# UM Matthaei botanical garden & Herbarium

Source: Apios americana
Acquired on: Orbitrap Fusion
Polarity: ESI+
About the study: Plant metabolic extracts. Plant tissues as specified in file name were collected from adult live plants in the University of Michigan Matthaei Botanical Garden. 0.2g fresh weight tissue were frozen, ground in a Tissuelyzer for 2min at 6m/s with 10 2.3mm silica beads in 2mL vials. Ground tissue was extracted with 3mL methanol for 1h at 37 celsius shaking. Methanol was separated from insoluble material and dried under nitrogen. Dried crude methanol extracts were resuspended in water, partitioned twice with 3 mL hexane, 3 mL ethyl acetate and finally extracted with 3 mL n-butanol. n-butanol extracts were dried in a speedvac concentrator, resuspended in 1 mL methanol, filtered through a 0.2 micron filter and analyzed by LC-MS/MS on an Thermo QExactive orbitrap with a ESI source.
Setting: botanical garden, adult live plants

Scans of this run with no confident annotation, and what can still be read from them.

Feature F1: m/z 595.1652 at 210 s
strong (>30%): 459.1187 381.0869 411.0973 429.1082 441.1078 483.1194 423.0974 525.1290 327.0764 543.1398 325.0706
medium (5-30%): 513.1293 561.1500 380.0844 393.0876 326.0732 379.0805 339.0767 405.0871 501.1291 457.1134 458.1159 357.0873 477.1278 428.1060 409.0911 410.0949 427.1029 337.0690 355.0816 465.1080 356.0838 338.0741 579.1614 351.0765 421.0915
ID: Peaks explained: 457.1134 C23H21O10+, 405.0871 C12H21O15+, 393.0876 C11H21O15+, 381.0869 C10H21O15+, 339.0767 C8H19O14+, 325.0706 C18H13O6+. Composition C27H31O15+; not identified further. Much of the strong signal is not assigned to this ion.

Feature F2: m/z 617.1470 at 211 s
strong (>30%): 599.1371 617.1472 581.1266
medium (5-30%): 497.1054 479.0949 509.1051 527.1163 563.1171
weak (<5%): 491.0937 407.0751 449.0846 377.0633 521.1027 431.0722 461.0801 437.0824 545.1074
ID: Likely Vicenin 2, O=c1cc(-c2ccc(O)cc2)oc2c(C3OC(CO)C(O)C(O)C3O)c(O)c(C3OC(CO)C(O)C(O)C3O)c(O)c12 (C27H30O15, [M+Na]+). Likely class: Flavonoids. Confidence 0.83.
Possible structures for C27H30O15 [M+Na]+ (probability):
Vicenin 2, O=c1cc(-c2ccc(O)cc2)oc2c(C3OC(CO)C(O)C(O)C3O)c(O)c(C3OC(CO)C(O)C(O)C3O)c(O)c12: 0.83
O=c1c(-c2ccc(O)cc2)coc2c(C3OC(CO)C(O)C(O)C3O)c(O)c(C3OC(CO)C(O)C(O)C3O)c(O)c12: 0.04
something else: 0.13

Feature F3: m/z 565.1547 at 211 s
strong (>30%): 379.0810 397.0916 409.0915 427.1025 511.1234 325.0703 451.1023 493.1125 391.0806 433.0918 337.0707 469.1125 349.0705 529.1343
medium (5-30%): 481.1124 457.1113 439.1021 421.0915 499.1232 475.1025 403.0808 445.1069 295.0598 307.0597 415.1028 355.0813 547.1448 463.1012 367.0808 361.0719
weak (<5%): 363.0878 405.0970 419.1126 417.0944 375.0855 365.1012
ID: Fragment formulas: 511.1234 C26H23O11+, 427.1025 C22H19O9+, 397.0916 C21H17O8+, 325.0703 C18H13O6+. Composition C26H29O14+; not identified further. Confidence 1.00.

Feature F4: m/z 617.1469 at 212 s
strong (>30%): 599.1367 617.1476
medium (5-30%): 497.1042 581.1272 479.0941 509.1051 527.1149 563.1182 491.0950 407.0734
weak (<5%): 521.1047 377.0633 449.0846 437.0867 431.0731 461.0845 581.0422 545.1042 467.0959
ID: Main product ions: 599.1367 C27H28NaO14+, 497.1042 C23H22NaO11+, 479.0941 C23H20NaO10+. Likely Vicenin 2, O=c1cc(-c2ccc(O)cc2)oc2c(C3OC(CO)C(O)C(O)C3O)c(O)c(C3OC(CO)C(O)C(O)C3O)c(O)c12 (C27H30O15, [M+Na]+). Likely class: Flavonoids. Confidence 0.83.
Possible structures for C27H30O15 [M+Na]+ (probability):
Vicenin 2, O=c1cc(-c2ccc(O)cc2)oc2c(C3OC(CO)C(O)C(O)C3O)c(O)c(C3OC(CO)C(O)C(O)C3O)c(O)c12: 0.83
O=c1c(-c2ccc(O)cc2)coc2c(C3OC(CO)C(O)C(O)C3O)c(O)c(C3OC(CO)C(O)C(O)C3O)c(O)c12: 0.04
something else: 0.13

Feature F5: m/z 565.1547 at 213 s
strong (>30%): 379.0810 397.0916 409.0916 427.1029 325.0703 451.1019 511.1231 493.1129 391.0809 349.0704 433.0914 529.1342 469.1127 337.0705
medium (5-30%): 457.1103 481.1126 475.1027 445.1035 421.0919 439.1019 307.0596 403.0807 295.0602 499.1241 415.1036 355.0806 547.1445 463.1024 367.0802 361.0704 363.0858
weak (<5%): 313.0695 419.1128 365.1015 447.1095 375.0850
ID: Fragment formulas: 427.1029 C22H19O9+, 397.0916 C21H17O8+, 325.0703 C18H13O6+. Composition C26H29O14+; not identified further. Likely class: Flavonoids. Confidence 1.00.

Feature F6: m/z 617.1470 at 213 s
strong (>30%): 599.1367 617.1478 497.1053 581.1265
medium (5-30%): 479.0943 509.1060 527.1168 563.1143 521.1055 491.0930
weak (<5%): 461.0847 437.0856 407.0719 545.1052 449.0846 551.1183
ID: Likely Vicenin 2, O=c1cc(-c2ccc(O)cc2)oc2c(C3OC(CO)C(O)C(O)C3O)c(O)c(C3OC(CO)C(O)C(O)C3O)c(O)c12 (C27H30O15, [M+Na]+). Confidence 0.83.
Possible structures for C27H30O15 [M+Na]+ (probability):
Vicenin 2, O=c1cc(-c2ccc(O)cc2)oc2c(C3OC(CO)C(O)C(O)C3O)c(O)c(C3OC(CO)C(O)C(O)C3O)c(O)c12: 0.83
O=c1c(-c2ccc(O)cc2)coc2c(C3OC(CO)C(O)C(O)C3O)c(O)c(C3OC(CO)C(O)C(O)C3O)c(O)c12: 0.04
something else: 0.13

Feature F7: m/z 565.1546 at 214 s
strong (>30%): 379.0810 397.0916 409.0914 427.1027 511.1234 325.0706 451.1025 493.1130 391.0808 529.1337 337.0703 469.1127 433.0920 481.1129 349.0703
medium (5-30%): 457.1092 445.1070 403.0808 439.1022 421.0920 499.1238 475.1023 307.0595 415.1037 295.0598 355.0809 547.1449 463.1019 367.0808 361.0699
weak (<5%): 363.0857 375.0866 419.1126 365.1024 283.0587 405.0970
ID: Composition C26H29O14+; not identified further. Likely class: Flavonoids. Confidence 1.00.

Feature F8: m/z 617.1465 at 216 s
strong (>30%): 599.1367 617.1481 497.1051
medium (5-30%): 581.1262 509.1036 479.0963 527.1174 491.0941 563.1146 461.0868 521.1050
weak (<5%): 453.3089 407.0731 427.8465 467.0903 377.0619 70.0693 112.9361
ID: Likely Vicenin 2, O=c1cc(-c2ccc(O)cc2)oc2c(C3OC(CO)C(O)C(O)C3O)c(O)c(C3OC(CO)C(O)C(O)C3O)c(O)c12 (C27H30O15, [M+Na]+). Confidence 0.83.
Possible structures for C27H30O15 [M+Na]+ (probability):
Vicenin 2, O=c1cc(-c2ccc(O)cc2)oc2c(C3OC(CO)C(O)C(O)C3O)c(O)c(C3OC(CO)C(O)C(O)C3O)c(O)c12: 0.83
O=c1c(-c2ccc(O)cc2)coc2c(C3OC(CO)C(O)C(O)C3O)c(O)c(C3OC(CO)C(O)C(O)C3O)c(O)c12: 0.04
something else: 0.13

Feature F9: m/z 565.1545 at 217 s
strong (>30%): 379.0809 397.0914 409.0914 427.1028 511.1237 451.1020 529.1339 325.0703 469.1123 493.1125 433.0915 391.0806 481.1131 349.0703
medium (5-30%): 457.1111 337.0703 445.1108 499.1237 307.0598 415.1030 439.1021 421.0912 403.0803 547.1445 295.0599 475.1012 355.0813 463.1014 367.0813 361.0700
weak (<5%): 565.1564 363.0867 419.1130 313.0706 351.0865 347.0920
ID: Composition C26H29O14+; not identified further. Confidence 1.00.

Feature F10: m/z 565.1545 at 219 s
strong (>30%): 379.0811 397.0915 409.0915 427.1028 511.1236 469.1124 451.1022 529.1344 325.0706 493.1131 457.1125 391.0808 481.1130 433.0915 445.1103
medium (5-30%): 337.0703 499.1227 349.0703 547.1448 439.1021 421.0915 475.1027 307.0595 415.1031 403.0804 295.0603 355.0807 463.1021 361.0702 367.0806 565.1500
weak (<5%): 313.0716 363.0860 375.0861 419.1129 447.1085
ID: Fragment formulas: 529.1344 C26H25O12+, 511.1236 C26H23O11+, 469.1124 C24H21O10+, 451.1022 C24H19O9+, 427.1028 C22H19O9+, 397.0915 C21H17O8+. Composition C26H29O14+; not identified further. Likely class: Flavonoids. Confidence 1.00.

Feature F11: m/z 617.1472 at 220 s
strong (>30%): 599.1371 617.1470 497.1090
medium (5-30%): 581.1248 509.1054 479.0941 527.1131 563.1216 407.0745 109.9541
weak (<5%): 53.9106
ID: Likely Vicenin 2, O=c1cc(-c2ccc(O)cc2)oc2c(C3OC(CO)C(O)C(O)C3O)c(O)c(C3OC(CO)C(O)C(O)C3O)c(O)c12 (C27H30O15, [M+Na]+). Likely class: Flavonoids. Confidence 0.83.
Possible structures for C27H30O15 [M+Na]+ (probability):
Vicenin 2, O=c1cc(-c2ccc(O)cc2)oc2c(C3OC(CO)C(O)C(O)C3O)c(O)c(C3OC(CO)C(O)C(O)C3O)c(O)c12: 0.83
O=c1c(-c2ccc(O)cc2)coc2c(C3OC(CO)C(O)C(O)C3O)c(O)c(C3OC(CO)C(O)C(O)C3O)c(O)c12: 0.04
something else: 0.13

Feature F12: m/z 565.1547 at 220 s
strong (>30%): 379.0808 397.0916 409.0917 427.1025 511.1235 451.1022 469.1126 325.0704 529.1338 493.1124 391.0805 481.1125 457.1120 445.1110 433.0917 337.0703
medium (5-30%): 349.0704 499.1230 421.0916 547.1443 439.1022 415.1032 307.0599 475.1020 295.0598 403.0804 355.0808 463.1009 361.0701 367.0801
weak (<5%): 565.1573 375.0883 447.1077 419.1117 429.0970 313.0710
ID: Composition C26H29O14+; not identified further. Confidence 1.00.

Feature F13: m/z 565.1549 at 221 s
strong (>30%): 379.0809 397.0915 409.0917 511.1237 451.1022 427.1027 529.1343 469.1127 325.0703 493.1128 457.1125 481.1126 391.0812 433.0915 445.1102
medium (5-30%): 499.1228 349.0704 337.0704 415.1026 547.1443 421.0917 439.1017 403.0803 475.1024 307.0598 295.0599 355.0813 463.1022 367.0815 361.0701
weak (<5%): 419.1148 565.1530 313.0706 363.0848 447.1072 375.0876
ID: Fragments: 511.1237 C26H23O11+, 451.1022 C24H19O9+, 397.0915 C21H17O8+. Composition C26H29O14+; not identified further. Confidence 1.00.

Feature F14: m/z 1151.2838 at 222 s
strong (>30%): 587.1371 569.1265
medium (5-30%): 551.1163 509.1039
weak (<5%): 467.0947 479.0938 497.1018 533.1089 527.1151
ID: Composition C52H56NaO28+; not identified further. Much of the strong signal is not assigned to this ion.

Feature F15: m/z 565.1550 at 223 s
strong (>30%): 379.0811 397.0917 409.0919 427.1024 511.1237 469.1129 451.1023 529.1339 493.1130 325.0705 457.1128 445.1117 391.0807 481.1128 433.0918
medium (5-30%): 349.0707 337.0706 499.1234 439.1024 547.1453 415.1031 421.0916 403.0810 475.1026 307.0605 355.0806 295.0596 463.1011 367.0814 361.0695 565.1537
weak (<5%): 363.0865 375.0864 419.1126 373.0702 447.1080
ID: Fragment formulas: 511.1237 C26H23O11+, 427.1024 C22H19O9+, 397.0917 C21H17O8+. Composition C26H29O14+; not identified further. Confidence 1.00.

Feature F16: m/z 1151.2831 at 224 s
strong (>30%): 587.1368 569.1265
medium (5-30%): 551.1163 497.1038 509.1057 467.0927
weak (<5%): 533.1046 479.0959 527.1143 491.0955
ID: Composition C52H56NaO28+; not identified further. Much of the strong signal is not assigned to this ion.
